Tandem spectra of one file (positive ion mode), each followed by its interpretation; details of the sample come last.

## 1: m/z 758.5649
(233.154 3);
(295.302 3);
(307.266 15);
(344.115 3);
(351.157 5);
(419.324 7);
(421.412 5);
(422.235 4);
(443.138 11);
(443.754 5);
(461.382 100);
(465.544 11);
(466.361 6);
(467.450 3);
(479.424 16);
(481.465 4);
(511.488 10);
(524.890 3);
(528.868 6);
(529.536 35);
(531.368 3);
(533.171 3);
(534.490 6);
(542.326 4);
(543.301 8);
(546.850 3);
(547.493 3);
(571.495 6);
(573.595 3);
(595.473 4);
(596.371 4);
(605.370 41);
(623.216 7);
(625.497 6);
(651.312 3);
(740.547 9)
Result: Ion formula probably C42H81NO8P+. A better scan would help confirm this. Observed at 89.3 min. CE 35.

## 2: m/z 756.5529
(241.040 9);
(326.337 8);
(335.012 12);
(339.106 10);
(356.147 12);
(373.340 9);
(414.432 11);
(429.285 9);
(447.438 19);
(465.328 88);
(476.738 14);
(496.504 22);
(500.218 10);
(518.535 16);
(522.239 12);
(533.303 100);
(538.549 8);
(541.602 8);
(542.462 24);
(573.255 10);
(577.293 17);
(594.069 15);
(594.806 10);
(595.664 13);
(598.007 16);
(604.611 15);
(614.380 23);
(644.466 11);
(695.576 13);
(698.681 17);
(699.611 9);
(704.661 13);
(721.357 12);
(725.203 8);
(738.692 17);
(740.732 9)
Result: Ion formula probably C42H79NO8P+. Some main peaks are unassigned, so the spectrum may be mixed. Observed at 89.3 min. CE 35.

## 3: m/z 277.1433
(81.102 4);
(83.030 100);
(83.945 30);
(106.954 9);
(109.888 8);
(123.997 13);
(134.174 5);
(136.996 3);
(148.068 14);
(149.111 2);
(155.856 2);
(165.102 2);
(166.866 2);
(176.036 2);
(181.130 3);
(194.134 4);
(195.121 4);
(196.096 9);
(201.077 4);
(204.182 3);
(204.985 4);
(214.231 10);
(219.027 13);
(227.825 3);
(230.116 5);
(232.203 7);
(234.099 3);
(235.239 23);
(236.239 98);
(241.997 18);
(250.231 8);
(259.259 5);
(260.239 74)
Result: Ion formula probably C16H21O4+. This ion alone may not settle the call. Some main peaks are unassigned, so the spectrum may be mixed. Observed at 89.3 min. CE 35.

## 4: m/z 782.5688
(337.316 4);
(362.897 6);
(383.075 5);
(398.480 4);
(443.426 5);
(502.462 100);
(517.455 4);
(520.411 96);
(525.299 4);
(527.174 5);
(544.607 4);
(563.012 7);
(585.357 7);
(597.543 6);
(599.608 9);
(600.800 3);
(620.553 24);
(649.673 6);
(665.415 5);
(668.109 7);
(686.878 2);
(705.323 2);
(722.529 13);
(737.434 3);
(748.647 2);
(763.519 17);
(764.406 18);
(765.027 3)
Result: Likely the lipid PC 36:4 (C44H80NO8P, [M+H]+). (p = 0.74). Observed at 89.3 min. CE 35.
Annotated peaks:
  443.426 C31H55O+
  502.462 C33H60NO2+
  520.411 C28H59NO5P+
  585.357 C31H54O8P+ (loss of C13H27N)
  597.543 C37H73O5+ (loss of C7H8NO3P)

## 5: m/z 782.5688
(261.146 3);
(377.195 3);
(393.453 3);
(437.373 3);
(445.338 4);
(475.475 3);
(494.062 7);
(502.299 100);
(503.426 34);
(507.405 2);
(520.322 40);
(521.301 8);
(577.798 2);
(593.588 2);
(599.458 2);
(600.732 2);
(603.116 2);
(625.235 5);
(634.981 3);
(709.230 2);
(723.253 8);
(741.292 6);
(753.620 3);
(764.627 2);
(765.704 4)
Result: Ion formula probably C44H81NO8P+. Some main peaks are unassigned, so the spectrum may be mixed. Observed at 89.4 min. CE 35.

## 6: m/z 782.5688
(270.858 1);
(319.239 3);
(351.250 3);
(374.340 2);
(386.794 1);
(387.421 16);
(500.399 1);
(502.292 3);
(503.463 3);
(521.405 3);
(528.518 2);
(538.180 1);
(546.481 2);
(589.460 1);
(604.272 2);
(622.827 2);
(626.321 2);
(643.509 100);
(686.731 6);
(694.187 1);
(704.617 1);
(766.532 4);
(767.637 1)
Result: Likely the lipid PC 36:4 (C44H80NO8P, [M+H]+). (p = 0.74). Observed at 89.4 min. CE 35.

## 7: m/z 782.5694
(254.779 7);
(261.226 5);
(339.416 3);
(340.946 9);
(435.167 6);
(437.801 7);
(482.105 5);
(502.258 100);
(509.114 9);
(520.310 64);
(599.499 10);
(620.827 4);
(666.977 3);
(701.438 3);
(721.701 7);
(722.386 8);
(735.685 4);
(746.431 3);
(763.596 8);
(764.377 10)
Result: A weak lead: PC 36:4, C44H80NO8P, [M+H]+. A better scan would help confirm this. (p = 0.69). Observed at 89.4 min. CE 35.
Annotated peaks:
  502.258 C24H41NO8P+

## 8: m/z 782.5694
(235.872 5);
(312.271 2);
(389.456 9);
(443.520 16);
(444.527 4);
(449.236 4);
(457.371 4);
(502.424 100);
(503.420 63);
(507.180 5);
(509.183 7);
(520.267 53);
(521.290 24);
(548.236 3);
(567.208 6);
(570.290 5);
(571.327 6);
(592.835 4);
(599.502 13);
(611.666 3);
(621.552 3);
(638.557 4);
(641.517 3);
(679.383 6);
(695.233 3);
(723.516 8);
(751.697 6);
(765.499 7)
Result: Ion formula probably C44H81NO8P+. Observed at 89.4 min. CE 35.

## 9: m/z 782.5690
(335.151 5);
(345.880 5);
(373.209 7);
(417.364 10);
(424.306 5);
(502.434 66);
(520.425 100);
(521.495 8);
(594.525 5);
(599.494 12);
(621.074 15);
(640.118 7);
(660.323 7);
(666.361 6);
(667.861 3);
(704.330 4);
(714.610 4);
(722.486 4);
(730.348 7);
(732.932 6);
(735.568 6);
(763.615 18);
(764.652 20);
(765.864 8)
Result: Ion formula probably C44H81NO8P+. A better scan would help confirm this. Observed at 89.4 min. CE 35.

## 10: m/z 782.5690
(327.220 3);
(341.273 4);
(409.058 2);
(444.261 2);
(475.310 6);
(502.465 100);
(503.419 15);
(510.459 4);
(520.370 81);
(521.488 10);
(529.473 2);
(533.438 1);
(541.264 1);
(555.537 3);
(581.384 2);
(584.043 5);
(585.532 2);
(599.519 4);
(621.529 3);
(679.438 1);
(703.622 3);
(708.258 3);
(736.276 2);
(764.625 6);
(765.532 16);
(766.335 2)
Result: Ion formula probably C44H81NO8P+. Observed at 89.4 min. CE 35.

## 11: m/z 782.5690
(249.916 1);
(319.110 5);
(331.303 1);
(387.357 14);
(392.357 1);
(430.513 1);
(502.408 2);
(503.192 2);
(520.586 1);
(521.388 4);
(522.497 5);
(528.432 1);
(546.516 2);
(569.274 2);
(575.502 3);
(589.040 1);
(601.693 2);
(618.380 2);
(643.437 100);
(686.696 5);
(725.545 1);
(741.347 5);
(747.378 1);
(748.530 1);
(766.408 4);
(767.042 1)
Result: Ion formula probably C44H81NO8P+. Observed at 89.4 min. CE 35.

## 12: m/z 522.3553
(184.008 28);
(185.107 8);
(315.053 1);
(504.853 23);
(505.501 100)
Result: Ion formula probably C26H53NO7P+. A better scan would help confirm this. Some main peaks are unassigned, so the spectrum may be mixed. Observed at 89.6 min. CE 35.

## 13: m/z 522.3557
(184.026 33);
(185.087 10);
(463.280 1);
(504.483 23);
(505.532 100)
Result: Ion formula probably C26H53NO7P+. A better scan would help confirm this. Some main peaks are unassigned, so the spectrum may be mixed. Observed at 89.7 min. CE 35.

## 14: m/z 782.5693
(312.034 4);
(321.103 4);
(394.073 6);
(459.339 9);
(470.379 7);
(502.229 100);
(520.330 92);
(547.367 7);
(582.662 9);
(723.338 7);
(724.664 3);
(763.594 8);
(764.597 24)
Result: Ion formula probably C44H81NO8P+. Some main peaks are unassigned, so the spectrum may be mixed. Observed at 89.8 min. CE 35.

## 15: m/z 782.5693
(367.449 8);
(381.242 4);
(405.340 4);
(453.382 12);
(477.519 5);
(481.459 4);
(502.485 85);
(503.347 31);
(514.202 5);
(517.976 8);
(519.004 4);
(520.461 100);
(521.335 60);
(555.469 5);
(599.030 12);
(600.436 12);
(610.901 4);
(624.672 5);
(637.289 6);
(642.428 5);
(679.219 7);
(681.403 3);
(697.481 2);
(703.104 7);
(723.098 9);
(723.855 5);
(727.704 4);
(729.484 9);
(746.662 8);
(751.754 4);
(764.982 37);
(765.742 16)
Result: A weak lead: PC 36:4, C44H80NO8P, [M+H]+. (p = 0.64). Observed at 89.8 min. CE 35.
Annotated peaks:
  381.242 C25H33O3+
  502.485 C30H64NO4+
  503.347 C27H52O6P+
  600.436 C33H63NO6P+ (loss of C11H18O2)

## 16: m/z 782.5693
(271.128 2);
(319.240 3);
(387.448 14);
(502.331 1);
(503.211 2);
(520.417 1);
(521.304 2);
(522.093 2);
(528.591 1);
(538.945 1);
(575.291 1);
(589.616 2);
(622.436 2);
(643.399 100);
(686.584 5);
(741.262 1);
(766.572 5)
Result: Ion formula probably C44H81NO8P+. Some main peaks are unassigned, so the spectrum may be mixed. Observed at 89.8 min. CE 35.

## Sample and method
Listed for the study as a whole: Petroselinum crispum, blank sample
Acquired on: LTQ-FT (Thermo Fisher Scientific)
Sample: cultivar: Paramount; treatment: greenhouse grown, 34S labeled; organism: Petroselinum crispum
Dataset: LC-MS analysis of parsley
Repository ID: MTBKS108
